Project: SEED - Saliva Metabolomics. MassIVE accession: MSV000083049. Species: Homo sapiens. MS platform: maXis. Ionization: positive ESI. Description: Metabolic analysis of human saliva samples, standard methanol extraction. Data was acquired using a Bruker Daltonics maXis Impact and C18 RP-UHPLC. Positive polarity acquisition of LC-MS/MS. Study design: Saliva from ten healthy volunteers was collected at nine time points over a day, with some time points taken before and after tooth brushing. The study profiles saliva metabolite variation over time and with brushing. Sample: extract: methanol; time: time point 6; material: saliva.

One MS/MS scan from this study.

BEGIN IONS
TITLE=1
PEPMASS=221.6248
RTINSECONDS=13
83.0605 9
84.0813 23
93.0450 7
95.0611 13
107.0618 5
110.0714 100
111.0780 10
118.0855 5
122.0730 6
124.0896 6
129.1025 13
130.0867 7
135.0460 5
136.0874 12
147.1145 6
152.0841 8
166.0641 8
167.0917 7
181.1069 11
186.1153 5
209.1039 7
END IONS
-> No confident formula. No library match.
